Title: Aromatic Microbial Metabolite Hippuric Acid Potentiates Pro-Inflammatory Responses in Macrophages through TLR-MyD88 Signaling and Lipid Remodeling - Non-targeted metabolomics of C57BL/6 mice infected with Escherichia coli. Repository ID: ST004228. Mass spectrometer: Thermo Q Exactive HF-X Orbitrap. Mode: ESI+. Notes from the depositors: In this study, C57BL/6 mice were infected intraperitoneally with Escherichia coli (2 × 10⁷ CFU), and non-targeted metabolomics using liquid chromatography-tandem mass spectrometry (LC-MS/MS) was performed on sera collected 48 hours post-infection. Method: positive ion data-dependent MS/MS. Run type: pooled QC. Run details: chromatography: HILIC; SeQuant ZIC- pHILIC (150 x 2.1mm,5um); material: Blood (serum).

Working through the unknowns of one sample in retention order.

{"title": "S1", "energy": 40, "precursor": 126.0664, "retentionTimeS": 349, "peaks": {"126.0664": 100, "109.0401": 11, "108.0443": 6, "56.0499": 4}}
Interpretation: [M+H]+ of C5H7N3O; a weak lead is 5-methylcytosine, Cc1cnc(=O)[nH]c1N or something close to it.
Peak assignments: 56.0499 C3H6N+ loss of C2H2N2O; 109.0401 C5H5N2O+ loss of NH3; 126.0664 C5H8N3O+ precursor
Candidates for C5H7N3O [M+H]+, with the chance of each: 5-methylcytosine, Cc1cnc(=O)[nH]c1N: 0.41; 2-methoxypyrimidin-4-amine, COc1nccc(N)n1: 0.07; 5-amino-2-oxopyrrolidine-3-carbonitrile, N#CC1CC(N)NC1=O: 0.04; none of these: 0.48

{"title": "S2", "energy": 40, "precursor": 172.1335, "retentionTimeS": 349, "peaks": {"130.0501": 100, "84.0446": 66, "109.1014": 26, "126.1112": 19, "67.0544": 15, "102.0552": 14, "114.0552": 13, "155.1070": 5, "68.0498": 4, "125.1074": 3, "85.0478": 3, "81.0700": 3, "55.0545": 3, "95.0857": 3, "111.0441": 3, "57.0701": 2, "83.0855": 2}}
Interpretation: C9H18NO2+; most likely C9H17NO2 as [M+H]+. No structure assigned. The spectrum may be mixed.
Peak assignments: 67.0544 C5H7+; 84.0446 C4H6NO+ loss of C5H12O; 102.0552 C4H8NO2+ loss of C5H10; 109.1014 C8H13+ loss of CH5NO2; 114.0552 C5H8NO2+ loss of C4H10; 155.1070 C9H15O2+ loss of NH3

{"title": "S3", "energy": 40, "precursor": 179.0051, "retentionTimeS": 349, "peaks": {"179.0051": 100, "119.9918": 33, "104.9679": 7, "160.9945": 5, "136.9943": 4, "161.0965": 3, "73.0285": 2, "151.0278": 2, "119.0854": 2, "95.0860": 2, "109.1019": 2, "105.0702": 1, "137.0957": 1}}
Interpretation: Precursor loses H2O to 160.9945, C2H2O to 136.9943.

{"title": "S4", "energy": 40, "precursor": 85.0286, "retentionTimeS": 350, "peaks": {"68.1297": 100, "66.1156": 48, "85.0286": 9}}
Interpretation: Composition C4H5O2+; not identified further. A better scan would help confirm this. Some main peaks are unassigned, so the spectrum may be mixed. The spectrum may be mixed.

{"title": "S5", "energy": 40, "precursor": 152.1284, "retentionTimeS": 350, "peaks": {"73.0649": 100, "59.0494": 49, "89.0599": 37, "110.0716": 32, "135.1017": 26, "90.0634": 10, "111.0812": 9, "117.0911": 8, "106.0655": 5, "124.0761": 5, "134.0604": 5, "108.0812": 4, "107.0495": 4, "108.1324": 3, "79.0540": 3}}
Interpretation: Likely 2-(2-Ethoxyethoxy)ethanol, CCOCCOCCO (C6H14O3, [M+NH4]+). Class: Organooxygen compounds.
Peak assignments: 59.0494 C3H7O+ loss of C3H11NO2; 73.0649 C4H9O+ loss of C2H9NO2; 89.0599 C4H9O2+ loss of C2H9NO; 117.0911 C6H13O2+ loss of H2O + NH3; 135.1017 C6H15O3+ loss of NH3
Candidates for C6H14O3 [M+NH4]+, with the chance of each: 2-(2-Ethoxyethoxy)ethanol, CCOCCOCCO: 0.75; none of these: 0.25

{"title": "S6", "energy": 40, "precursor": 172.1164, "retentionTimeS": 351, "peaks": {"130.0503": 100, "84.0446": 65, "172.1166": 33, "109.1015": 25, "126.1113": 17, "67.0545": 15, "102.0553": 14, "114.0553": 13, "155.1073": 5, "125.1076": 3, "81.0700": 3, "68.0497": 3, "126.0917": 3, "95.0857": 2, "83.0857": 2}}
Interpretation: Composition C8H15N2O2+; not identified further. What was isolated is the M+1 isotope of that ion. The spectrum may be mixed.

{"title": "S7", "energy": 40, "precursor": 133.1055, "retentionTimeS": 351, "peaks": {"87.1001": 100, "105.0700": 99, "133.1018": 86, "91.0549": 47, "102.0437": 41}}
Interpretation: Tentative composition C6H14NO2+. What was isolated is the M+1 isotope of that ion.

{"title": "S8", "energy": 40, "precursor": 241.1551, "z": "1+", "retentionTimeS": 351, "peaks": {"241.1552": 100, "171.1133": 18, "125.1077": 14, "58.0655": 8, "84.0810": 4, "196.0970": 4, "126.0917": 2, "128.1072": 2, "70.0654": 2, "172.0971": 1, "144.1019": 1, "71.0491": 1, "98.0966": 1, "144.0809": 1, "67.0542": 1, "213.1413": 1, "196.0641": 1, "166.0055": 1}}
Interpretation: Tentative composition C12H21N2O3+.
Peak assignments: 58.0655 C3H8N+; 70.0654 C4H8N+; 71.0491 C4H7O+; 84.0810 C5H10N+; 98.0966 C6H12N+; 125.1077 C7H13N2+; 126.0917 C7H12NO+; 128.1072 C7H14NO+; 144.1019 C7H14NO2+ loss of C5H7NO; 171.1133 C8H15N2O2+ loss of C4H6O; 172.0971 C8H14NO3+ loss of C4H7N; 196.0970 C10H14NO3+ loss of C2H7N; 241.1552 C12H21N2O3+ precursor
